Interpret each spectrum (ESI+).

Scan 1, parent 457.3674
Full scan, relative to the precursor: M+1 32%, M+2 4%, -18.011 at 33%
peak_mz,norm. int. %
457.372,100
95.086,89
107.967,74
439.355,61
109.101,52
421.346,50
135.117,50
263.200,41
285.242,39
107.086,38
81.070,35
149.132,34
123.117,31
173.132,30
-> Precursor loses 2 H2O to 421.346. Fragments with one fitting formula: 173.132 C13H17+, 149.132 C11H17+, 135.117 C10H15+, 123.117 C9H15+, 109.101 C8H13+, 107.086 C8H11+, 95.086 C7H11+, 81.070 C6H9+. Retention time: 1034 s. Collision energy 30.

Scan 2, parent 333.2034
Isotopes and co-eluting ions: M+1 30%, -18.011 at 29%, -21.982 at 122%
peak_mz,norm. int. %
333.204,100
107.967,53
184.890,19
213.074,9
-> Ion formula C18H30NaO4+; adduct and structure open. This ion alone may not settle the call. Retention time: 1033 s. Collision energy 30.

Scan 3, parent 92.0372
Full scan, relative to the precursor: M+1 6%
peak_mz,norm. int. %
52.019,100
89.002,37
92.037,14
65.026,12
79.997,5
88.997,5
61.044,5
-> Precursor loses HCN to 65.026. Fragments with one fitting formula: 52.019 C3H2N+. Retention time: 1028 s. Collision energy 30.

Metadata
Acquired on: Thermo Q Exactive Orbitrap
Sample metadata: run type: pooled QC; material: Feces; chromatography: Reversed phase; Thermo Hypersil GOLD aQ (100 x 2.1mm,1.9um)
Data set: An anaerobic pathogen operates oxidative metabolism to colonize the inflamed intestine
Repository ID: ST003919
